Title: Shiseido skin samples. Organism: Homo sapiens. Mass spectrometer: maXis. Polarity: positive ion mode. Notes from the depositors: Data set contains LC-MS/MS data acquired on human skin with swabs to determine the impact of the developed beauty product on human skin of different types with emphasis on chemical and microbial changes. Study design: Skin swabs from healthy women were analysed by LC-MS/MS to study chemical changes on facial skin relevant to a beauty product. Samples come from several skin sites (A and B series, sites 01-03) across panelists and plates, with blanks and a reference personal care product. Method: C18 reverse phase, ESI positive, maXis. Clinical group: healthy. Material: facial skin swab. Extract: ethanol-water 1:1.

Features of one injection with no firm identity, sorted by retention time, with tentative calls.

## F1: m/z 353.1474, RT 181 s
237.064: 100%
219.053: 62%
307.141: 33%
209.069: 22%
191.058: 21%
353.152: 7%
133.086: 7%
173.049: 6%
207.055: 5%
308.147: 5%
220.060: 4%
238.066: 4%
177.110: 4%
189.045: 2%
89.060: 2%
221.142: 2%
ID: Ion formula probably C20H21N2O4+. A better scan would help confirm this.
Peaks: m/z 353.152 C20H21N2O4+ (precursor) | m/z 307.141 C19H19N2O2+ | m/z 237.064 C14H9N2O2+ | m/z 207.055 C13H7N2O+

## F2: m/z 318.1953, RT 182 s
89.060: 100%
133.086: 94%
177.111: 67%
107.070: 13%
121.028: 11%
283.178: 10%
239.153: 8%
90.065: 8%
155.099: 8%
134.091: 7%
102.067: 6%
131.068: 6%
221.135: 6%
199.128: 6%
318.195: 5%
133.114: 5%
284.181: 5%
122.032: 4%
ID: Fragments with one fitting formula: 107.070 C4H11O3+, 89.060 C4H9O2+. Often a marker: 89.060 (polyethylene glycol unit); isomers are possible.

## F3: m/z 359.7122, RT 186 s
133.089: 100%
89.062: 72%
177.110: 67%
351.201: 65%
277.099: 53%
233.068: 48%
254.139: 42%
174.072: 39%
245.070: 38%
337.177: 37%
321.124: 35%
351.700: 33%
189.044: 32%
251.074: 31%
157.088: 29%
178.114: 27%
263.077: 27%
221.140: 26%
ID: No confident match or formula.

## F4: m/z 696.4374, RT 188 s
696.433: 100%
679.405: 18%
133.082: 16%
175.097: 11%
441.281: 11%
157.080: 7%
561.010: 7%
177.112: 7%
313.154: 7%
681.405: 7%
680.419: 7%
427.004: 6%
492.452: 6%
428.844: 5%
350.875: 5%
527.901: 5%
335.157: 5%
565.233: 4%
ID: Ion formula probably C30H66NO16+. A better scan would help confirm this.

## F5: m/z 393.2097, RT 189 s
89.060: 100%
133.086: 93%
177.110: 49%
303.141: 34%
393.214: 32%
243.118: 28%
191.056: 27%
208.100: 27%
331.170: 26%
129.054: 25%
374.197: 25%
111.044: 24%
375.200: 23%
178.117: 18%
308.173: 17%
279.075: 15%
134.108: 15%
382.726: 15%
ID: [M+Na]+ of C16H34O9; a weak lead is Octaethylene glycol, OCCOCCOCCOCCOCCOCCOCCOCCO or something close to it.
Possible structures for C16H34O9 [M+Na]+ (probability): 0.34 Octaethylene glycol, OCCOCCOCCOCCOCCOCCOCCOCCO | 0.66 none of these
Peaks: m/z 393.214 C16H34NaO9+ (precursor) | m/z 375.200 C16H32NaO8+ | m/z 331.170 C14H28NaO7+ | m/z 243.118 C10H20NaO5+ | m/z 191.056 C7H11O6+ | m/z 177.110 C8H17O4+ | m/z 133.086 C6H13O3+ | m/z 111.044 C6H7O2+ | m/z 89.060 C4H9O2+

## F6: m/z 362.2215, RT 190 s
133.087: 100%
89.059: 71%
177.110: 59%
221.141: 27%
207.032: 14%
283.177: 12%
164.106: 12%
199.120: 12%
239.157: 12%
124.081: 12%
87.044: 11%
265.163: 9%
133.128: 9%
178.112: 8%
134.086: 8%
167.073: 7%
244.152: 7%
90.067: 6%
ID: Fragments with one fitting formula: 89.059 C4H9O2+, 87.044 C4H7O2+. Often a marker: 89.059 (polyethylene glycol unit); isomers are possible.

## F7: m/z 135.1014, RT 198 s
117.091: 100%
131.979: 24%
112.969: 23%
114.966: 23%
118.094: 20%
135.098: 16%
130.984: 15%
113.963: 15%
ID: Ion formula probably C6H15O3+. A better scan would help confirm this.

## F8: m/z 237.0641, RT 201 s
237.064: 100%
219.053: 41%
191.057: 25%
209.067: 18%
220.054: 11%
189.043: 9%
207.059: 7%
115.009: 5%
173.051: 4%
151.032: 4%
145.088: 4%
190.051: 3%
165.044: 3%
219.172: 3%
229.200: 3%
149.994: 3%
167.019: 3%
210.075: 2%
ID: Reads as metal adduct ion. A better scan would help confirm this.

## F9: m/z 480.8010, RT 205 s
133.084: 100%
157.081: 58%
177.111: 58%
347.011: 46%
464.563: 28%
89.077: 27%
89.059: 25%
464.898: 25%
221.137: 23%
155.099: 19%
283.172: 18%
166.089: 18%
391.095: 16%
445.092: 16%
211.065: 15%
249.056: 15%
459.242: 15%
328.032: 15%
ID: Fragments with one fitting formula: 89.059 C4H9O2+. Often a marker: 89.059 (polyethylene glycol unit); isomers are possible.

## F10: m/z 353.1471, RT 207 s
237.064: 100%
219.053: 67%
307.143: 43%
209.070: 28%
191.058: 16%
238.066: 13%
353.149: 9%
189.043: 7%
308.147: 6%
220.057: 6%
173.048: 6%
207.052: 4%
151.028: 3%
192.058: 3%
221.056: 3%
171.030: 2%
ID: Ion formula probably C20H21N2O4+. A better scan would help confirm this.
Peaks: m/z 353.149 C20H21N2O4+ (precursor) | m/z 307.143 C19H19N2O2+ | m/z 237.064 C14H9N2O2+ | m/z 209.070 C13H9N2O+

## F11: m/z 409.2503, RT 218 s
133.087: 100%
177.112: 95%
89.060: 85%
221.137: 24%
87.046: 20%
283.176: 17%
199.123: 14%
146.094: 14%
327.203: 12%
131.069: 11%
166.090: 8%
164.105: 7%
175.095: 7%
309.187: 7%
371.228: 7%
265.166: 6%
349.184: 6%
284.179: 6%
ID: Fragments with one fitting formula: 89.060 C4H9O2+, 87.046 C4H7O2+. Often a marker: 89.060 (polyethylene glycol unit); isomers are possible.

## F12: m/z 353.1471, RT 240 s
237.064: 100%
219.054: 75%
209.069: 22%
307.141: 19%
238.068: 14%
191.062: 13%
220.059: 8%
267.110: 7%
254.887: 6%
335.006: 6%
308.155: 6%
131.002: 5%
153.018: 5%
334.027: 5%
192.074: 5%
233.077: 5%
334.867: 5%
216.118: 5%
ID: Ion formula probably C20H21N2O4+.
Peaks: m/z 307.141 C19H19N2O2+ | m/z 267.110 C16H15N2O2+ | m/z 237.064 C14H9N2O2+ | m/z 191.062 C13H7N2+ | m/z 153.018 C7H5O4+

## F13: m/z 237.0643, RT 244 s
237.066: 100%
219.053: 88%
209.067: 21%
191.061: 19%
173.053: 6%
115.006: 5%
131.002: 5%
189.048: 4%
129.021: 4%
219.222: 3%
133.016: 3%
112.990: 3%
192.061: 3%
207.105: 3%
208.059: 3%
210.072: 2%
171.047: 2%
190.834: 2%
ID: Reads as metal adduct ion. A better scan would help confirm this.

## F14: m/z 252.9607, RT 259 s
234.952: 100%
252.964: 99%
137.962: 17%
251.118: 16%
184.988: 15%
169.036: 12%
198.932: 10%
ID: Reads as inorganic or metal-containing ion. A better scan would help confirm this.

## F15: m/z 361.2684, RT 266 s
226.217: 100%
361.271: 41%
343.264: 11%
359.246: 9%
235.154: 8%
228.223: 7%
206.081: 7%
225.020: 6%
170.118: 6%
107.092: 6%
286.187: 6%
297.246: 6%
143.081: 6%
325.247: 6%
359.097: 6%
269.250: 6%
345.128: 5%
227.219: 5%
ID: Likely formula C18H36N2O5 ([M+H]+, ion C18H37N2O5+). A better scan would help confirm this.
Possible structures for C18H36N2O5 [M+H]+ (probability): 0.36 CCCCCCCCCCCC(=O)NCCN(CC(=O)O)C(O)CO | 0.64 none of these
Peaks: m/z 361.271 C18H37N2O5+ (precursor) | m/z 325.247 C18H33N2O3+ | m/z 269.250 C17H33O2+ | m/z 235.154 C11H23O5+ | m/z 226.217 C14H28NO+ | m/z 170.118 C9H16NO2+ | m/z 143.081 C6H11N2O2+

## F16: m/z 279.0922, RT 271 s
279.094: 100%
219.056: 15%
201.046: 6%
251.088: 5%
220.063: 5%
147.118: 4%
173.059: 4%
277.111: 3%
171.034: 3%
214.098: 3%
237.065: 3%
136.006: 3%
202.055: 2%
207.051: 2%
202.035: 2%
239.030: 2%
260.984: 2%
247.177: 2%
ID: Ion formula probably C18H16OP+.

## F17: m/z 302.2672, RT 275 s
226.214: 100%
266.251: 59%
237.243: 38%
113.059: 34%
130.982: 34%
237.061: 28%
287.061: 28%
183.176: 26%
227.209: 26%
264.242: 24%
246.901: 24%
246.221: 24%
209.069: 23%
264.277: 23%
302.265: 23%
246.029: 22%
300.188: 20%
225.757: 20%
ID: Ion formula probably C17H36NO3+. A better scan would help confirm this.

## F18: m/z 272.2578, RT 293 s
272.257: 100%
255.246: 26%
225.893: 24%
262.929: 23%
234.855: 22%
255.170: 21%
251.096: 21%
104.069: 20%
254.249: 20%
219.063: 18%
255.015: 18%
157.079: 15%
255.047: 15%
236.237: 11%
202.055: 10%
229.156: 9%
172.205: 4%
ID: Ion formula probably C16H34NO2+.

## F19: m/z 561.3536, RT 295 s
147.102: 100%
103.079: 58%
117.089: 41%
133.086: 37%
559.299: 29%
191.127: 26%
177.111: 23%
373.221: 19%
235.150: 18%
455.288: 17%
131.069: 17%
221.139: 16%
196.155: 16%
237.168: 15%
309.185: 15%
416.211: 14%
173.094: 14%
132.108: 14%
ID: Likely formula C25H52O13 ([M+H]+, ion C25H53O13+). A better scan would help confirm this.
Possible structures for C25H52O13 [M+H]+ (probability): 0.35 COCCOCCOCCOCCOCCOCCOCCOCCOCCOCCOCCOCCO | 0.65 none of these
Peaks: m/z 455.288 C21H43O10+ | m/z 237.168 C11H25O5+ | m/z 235.150 C18H19+ | m/z 221.139 C10H21O5+ | m/z 191.127 C9H19O4+ | m/z 177.111 C8H17O4+ | m/z 173.094 C12H13O+ | m/z 147.102 C7H15O3+ | m/z 133.086 C6H13O3+ | m/z 131.069 C6H11O3+ | m/z 117.089 C6H13O2+

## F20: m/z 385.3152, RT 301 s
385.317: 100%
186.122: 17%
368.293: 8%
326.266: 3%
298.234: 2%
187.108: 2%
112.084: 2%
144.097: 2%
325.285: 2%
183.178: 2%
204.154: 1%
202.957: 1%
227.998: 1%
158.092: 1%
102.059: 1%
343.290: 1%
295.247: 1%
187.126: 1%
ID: Ion formula probably C20H41N4O3+. A better scan would help confirm this.

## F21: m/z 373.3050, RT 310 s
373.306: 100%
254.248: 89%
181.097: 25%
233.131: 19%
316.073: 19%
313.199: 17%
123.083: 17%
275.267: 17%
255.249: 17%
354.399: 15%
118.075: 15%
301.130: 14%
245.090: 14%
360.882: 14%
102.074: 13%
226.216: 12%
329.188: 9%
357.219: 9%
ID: Ion formula probably C20H41N2O4+.

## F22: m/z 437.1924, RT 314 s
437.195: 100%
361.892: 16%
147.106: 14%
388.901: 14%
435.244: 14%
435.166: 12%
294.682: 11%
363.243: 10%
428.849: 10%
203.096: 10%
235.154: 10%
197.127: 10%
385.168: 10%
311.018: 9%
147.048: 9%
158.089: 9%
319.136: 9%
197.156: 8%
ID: Ion formula probably C24H30NaO6+. This ion alone may not settle the call.

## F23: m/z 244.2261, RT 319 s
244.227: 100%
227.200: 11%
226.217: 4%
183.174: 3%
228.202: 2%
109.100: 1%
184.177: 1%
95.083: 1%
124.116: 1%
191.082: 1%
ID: [M+H]+ of C14H29NO2; a weak lead is N-lauroylethanolamine, CCCCCCCCCCCC(=O)NCCO or something close to it. Likely class: Organonitrogen compounds.
Possible structures for C14H29NO2 [M+H]+ (probability): 0.63 N-lauroylethanolamine, CCCCCCCCCCCC(=O)NCCO | 0.08 2-aminoethyl dodecanoate, CCCCCCCCCCCC(=O)OCCN | 0.29 none of these
Peaks: m/z 244.227 C14H30NO2+ (precursor) | m/z 227.200 C14H27O2+ | m/z 226.217 C14H28NO+ | m/z 183.174 C12H23O+ | m/z 109.100 C8H13+

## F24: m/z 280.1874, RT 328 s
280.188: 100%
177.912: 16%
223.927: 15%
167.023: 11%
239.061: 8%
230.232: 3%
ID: Ion formula probably C14H27NNaO3+. This ion alone may not settle the call.

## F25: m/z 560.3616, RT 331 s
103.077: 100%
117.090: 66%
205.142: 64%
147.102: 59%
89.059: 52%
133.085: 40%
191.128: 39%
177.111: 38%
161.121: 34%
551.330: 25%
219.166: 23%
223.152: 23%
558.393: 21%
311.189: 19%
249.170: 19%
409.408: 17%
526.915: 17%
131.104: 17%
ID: [M+H]+ of C25H53NO12, probably COCCOCCOCCOCCOCCOCCOCCOCCOCCOCCOCCOCCN.
Possible structures for C25H53NO12 [M+H]+ (probability): 0.71 COCCOCCOCCOCCOCCOCCOCCOCCOCCOCCOCCOCCN | 0.29 none of these
Peaks: m/z 249.170 C12H25O5+ | m/z 223.152 C10H23O5+ (*COCCOCCOCCOCCOC) | m/z 205.142 C10H21O4+ | m/z 191.128 C9H19O4+ (*CCOCCOCCOCCOC) | m/z 177.111 C8H17O4+ (*COCCOCCOCCOC) | m/z 147.102 C7H15O3+ (*CCOCCOCCOC) | m/z 133.085 C6H13O3+ (*COCCOCCOC) | m/z 117.090 C6H13O2+ | m/z 103.077 C5H11O2+ (*CCOCCOC) | m/z 89.059 C4H9O2+ (*COCCOC)
